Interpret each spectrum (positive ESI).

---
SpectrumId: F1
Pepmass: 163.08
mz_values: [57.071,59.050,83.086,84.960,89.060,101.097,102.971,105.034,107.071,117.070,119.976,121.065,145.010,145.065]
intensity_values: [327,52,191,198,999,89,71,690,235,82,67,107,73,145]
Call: Low-mass fragments fit 101.097 C6H13O+, 89.060 C4H9O2+, 83.086 C6H11+, 59.050 C3H7O+, 57.071 C4H9+. Observed at 1.8 min.

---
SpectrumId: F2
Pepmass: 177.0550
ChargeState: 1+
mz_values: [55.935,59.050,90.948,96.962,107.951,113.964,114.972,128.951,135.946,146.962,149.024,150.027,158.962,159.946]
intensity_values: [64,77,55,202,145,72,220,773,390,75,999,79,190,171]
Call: Low-mass fragments fit 59.050 C3H7O+. Observed at 1.8 min.

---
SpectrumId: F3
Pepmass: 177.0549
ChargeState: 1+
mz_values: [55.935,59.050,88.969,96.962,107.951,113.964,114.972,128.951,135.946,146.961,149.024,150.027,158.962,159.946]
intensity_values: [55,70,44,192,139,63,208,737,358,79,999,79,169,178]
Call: Low-mass fragments fit 59.050 C3H7O+. Observed at 1.4 min.

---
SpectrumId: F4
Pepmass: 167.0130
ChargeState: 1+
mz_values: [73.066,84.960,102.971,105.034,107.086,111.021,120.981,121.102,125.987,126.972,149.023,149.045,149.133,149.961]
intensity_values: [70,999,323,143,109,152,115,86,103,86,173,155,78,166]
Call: Probably not a sample metabolite as such: calcium adduct ion, CaC5H7N2O2+. This scan alone may not settle the call. (p = 0.87). Observed at 1.5 min.

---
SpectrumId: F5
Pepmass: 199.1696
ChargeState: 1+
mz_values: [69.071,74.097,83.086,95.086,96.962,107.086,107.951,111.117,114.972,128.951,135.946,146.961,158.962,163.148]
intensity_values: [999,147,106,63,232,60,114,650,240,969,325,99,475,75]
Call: Low-mass fragments fit 111.117 C8H15+, 95.086 C7H11+, 83.086 C6H11+, 69.071 C5H9+. Observed at 1.8 min.

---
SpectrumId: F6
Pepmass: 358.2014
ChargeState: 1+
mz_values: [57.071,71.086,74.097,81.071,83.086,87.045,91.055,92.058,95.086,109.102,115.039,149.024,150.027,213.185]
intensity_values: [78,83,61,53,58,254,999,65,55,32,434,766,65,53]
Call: Low-mass fragments fit 115.039 C5H7O3+, 95.086 C7H11+, 91.055 C7H7+, 87.045 C4H7O2+, 83.086 C6H11+, 81.071 C6H9+, 74.097 C4H12N+, 71.086 C5H11+, 57.071 C4H9+. Observed at 1.7 min.

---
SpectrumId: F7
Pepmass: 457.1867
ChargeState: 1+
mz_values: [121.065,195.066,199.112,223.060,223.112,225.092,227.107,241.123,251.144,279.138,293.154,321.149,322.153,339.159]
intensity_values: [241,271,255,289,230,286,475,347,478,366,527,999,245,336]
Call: Probably not a sample metabolite as such: calcium adduct ion, CaC16H35NO11+. (p = 0.63). Observed at 1.5 min.

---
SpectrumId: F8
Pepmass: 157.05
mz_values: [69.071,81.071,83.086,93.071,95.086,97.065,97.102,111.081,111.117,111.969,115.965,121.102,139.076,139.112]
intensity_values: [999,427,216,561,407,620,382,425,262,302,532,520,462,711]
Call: Low-mass fragments fit 97.065 C6H9O+, 81.071 C6H9+, 69.071 C5H9+. Observed at 1.6 min.

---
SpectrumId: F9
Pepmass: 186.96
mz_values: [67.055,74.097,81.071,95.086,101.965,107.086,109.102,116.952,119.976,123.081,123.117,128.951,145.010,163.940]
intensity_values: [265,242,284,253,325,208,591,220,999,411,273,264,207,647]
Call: Likely inorganic or metal-containing ion. This scan alone may not settle the call. (p = 0.73). Observed at 1.5 min.

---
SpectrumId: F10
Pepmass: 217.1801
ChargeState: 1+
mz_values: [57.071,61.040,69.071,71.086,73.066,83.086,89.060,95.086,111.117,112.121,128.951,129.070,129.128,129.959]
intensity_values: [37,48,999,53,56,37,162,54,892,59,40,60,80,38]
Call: Low-mass fragments fit 111.117 C8H15+, 89.060 C4H9O2+, 73.066 C4H9O+, 71.086 C5H11+, 69.071 C5H9+. Observed at 1.7 min.

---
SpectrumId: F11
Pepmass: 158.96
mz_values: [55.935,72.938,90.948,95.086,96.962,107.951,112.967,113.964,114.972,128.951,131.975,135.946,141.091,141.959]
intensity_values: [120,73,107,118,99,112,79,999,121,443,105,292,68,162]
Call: Likely inorganic or metal-containing ion. This scan alone may not settle the call. (p = 0.78). Observed at 1.8 min.

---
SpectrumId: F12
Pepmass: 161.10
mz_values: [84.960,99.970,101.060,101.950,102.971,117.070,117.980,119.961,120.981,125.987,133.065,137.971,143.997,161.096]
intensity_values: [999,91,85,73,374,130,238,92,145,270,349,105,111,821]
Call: No confident match or formula. Observed at 1.6 min.

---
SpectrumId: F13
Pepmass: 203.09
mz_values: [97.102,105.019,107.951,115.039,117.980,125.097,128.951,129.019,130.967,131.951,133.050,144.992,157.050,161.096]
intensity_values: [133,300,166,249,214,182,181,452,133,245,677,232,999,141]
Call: Low-mass fragments fit 125.097 C8H13O+, 115.039 C5H7O3+, 105.019 C3H5O4+. Observed at 1.8 min.

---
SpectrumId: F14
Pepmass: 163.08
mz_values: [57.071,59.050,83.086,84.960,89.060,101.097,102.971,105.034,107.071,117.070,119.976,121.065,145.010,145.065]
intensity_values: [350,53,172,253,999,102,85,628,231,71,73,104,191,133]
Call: Low-mass fragments fit 101.097 C6H13O+, 89.060 C4H9O2+, 83.086 C6H11+, 59.050 C3H7O+, 57.071 C4H9+. Observed at 1.5 min.

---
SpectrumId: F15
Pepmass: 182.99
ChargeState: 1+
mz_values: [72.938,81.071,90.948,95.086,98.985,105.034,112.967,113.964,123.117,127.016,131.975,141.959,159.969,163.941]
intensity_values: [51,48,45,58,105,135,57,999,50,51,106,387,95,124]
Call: Probably not a sample metabolite as such: iron adduct ion, FeC10H7+. (p = 0.65). Observed at 1.7 min.

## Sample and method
Organism: Aspergillus aculeatus
MS platform: Q Exactive
Title: FAC-MS A terreus
